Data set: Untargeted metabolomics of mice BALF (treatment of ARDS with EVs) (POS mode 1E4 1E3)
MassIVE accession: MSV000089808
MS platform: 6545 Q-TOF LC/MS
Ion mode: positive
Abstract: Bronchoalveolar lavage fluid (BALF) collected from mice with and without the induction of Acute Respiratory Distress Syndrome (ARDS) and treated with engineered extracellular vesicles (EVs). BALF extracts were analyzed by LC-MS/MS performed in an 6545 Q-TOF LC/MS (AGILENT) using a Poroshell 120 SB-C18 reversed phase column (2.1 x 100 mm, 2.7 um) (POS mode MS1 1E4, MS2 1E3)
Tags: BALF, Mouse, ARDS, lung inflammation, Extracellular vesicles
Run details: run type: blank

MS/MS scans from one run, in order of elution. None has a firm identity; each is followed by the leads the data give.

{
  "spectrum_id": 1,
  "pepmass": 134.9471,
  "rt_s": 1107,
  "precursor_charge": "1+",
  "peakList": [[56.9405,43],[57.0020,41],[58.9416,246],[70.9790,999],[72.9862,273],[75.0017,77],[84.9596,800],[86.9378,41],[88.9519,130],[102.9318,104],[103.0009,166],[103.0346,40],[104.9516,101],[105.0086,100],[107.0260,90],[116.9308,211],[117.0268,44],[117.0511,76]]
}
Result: Reads as inorganic or metal-containing ion. Estimated probability 0.80.

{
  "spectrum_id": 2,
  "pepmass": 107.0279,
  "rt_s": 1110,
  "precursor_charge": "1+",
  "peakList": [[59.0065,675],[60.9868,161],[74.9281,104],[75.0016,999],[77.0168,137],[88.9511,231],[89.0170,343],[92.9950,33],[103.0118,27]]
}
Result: Precursor loses H2O to 89.0170, CH2O to 77.0168, CH4O to 75.0016, C2H6O to 60.9868.

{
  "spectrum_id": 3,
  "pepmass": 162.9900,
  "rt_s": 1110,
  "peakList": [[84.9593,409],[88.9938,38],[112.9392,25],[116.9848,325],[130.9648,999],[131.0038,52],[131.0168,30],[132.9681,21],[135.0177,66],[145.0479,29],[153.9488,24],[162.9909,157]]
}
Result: Reads as inorganic or metal-containing ion. Estimated probability 0.80.

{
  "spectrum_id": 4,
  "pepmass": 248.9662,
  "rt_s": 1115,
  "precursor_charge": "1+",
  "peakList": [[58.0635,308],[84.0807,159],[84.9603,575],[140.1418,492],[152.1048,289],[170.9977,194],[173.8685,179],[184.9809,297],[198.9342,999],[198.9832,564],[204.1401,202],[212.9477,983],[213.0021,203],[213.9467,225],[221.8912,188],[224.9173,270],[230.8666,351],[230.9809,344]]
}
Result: No confident match or formula.

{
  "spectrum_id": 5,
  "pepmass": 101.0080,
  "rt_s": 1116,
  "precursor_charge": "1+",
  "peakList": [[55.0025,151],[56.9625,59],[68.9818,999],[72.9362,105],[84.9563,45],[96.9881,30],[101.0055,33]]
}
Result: Reads as inorganic or metal-containing ion. Estimated probability 0.80.

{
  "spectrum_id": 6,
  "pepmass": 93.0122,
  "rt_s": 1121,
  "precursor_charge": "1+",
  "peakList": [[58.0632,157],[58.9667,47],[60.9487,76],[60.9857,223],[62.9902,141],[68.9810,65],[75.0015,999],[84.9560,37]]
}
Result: CH5N2OS+; most likely CH4N2OS as [M+H]+. No structure assigned. Estimated probability 0.81.
Candidates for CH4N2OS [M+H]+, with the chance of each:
0.11 hydroxythiourea, NC(=S)NO
0.07 diazenyl-methyl-oxidosulfanium, C[S+]([O-])N=N
0.04 hydroxy (1E)-N-aminomethanimidothioate, NN=CSO
0.03 hydroxy carbamimidothioate, N=C(N)SO
0.03 methoxysulfanyldiazene, COSN=N
0.72 not listed

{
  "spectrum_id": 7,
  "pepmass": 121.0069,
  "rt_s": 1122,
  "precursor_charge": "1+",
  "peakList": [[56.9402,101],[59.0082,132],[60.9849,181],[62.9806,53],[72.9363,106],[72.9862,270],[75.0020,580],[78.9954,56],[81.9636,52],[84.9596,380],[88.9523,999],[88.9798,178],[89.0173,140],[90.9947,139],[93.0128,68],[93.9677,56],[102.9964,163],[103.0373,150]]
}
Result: Reads as inorganic or metal-containing ion. This scan alone may not settle the call. Estimated probability 0.78.

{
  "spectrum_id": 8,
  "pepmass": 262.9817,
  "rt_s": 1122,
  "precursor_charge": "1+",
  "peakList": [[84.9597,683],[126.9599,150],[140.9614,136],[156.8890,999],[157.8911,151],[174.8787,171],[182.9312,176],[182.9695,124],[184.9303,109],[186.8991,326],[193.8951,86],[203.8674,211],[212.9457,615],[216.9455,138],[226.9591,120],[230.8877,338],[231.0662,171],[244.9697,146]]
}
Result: Precursor loses H2O to 244.9697, 2 H2O to 226.9591.

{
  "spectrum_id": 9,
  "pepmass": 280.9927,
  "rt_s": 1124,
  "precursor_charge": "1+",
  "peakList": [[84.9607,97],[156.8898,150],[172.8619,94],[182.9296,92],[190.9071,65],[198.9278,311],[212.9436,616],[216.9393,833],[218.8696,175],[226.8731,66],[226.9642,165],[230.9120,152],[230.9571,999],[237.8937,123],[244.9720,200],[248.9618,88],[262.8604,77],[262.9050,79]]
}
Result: Reads as inorganic or metal-containing ion. Estimated probability 0.80.

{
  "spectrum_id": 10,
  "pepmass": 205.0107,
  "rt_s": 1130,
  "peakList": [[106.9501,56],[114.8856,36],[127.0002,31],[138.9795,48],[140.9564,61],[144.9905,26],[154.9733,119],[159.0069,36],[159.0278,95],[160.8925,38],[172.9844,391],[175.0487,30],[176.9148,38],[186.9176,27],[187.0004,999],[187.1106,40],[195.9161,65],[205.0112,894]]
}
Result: Reads as inorganic or metal-containing ion. This scan alone may not settle the call. Estimated probability 0.78.

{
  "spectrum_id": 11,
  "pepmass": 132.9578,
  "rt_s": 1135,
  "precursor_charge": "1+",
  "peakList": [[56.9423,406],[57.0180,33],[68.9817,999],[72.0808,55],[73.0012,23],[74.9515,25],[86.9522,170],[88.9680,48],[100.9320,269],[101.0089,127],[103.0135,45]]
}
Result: Reads as inorganic or metal-containing ion. Estimated probability 0.80.

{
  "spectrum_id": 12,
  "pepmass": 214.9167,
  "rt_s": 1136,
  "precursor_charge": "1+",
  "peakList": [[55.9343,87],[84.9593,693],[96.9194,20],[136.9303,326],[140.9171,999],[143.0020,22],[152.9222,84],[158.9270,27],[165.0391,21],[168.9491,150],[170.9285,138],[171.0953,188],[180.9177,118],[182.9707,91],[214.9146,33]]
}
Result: Reads as inorganic or metal-containing ion. Estimated probability 0.80.

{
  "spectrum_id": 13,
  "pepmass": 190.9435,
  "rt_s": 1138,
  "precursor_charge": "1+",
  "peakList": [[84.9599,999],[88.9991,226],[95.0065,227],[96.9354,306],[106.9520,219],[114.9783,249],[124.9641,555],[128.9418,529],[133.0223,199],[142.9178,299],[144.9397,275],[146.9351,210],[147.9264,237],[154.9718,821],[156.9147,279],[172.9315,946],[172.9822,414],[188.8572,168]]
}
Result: Precursor loses H2O to 172.9315.

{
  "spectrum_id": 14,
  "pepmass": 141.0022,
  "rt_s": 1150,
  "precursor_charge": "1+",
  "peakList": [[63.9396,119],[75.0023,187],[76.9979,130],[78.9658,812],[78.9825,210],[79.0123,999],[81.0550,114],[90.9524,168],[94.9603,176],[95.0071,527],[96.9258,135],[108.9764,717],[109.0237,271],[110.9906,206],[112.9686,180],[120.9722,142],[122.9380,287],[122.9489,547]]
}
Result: Precursor loses CH2O to 110.9906, CH4O to 108.9764, C2H6O to 94.9603.

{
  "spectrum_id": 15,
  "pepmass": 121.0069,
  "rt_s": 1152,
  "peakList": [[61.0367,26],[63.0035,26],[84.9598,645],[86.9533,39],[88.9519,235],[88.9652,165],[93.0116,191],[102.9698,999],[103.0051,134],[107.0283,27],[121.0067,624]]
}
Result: Reads as inorganic or metal-containing ion. Estimated probability 0.80.

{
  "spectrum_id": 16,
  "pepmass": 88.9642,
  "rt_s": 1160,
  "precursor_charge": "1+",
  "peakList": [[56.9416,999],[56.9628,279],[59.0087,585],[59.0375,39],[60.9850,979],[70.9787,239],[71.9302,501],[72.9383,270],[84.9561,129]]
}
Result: Reads as inorganic or metal-containing ion. Estimated probability 0.80.

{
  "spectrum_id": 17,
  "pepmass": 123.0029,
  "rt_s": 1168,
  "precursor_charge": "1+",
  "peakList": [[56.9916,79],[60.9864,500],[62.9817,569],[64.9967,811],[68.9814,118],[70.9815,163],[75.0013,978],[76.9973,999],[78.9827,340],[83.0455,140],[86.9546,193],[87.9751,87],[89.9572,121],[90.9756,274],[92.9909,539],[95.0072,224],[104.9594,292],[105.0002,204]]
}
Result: Reads as inorganic or metal-containing ion. This scan alone may not settle the call. Estimated probability 0.67.

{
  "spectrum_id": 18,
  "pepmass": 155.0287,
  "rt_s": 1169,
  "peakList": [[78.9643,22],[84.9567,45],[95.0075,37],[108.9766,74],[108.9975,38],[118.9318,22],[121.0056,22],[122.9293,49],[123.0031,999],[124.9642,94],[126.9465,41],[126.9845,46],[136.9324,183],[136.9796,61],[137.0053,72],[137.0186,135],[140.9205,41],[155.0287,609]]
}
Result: Precursor loses H2O to 137.0186, CH4O to 123.0031.

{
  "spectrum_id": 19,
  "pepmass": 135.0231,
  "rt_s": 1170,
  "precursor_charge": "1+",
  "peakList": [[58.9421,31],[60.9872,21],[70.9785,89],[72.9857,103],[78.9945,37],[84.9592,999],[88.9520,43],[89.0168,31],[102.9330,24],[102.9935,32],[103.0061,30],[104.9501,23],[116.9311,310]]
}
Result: Reads as inorganic or metal-containing ion. Estimated probability 0.80.

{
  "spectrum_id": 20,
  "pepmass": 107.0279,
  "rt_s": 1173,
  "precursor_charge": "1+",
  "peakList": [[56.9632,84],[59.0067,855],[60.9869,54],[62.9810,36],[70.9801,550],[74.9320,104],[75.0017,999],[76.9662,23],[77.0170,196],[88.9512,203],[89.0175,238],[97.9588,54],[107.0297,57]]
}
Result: Precursor loses H2O to 89.0175, CH2O to 77.0170, CH4O to 75.0017.

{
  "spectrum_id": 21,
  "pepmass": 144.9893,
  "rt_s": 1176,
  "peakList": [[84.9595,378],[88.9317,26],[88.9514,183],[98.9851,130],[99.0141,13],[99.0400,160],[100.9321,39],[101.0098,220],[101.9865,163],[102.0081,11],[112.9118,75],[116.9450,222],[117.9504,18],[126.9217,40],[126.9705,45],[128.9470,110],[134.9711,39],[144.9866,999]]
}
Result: Reads as inorganic or metal-containing ion. This scan alone may not settle the call. Estimated probability 0.75.

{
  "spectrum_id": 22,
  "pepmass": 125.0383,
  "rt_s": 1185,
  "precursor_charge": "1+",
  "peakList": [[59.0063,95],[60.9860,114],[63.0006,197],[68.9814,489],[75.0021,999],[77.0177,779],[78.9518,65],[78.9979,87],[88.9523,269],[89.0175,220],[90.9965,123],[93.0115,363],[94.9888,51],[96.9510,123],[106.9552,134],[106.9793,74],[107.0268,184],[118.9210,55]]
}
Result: Likely aluminium adduct ion: AlC2H10O4+. Estimated probability 0.68.

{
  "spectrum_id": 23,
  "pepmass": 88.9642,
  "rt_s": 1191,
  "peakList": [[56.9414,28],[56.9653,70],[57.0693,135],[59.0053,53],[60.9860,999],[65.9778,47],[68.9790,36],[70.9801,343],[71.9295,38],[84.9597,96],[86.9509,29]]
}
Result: Reads as inorganic or metal-containing ion. Estimated probability 0.80.

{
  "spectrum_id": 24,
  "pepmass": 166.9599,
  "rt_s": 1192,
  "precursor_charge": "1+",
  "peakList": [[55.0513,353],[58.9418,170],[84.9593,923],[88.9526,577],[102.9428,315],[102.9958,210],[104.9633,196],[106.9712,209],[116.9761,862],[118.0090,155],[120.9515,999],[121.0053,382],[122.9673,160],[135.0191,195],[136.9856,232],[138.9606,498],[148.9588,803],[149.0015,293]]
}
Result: Reads as inorganic or metal-containing ion. Estimated probability 0.80.

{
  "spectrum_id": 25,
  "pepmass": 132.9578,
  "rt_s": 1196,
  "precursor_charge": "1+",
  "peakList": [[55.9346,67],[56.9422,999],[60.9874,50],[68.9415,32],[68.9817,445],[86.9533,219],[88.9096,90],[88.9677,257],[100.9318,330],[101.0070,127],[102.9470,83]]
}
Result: Reads as inorganic or metal-containing ion. Estimated probability 0.80.
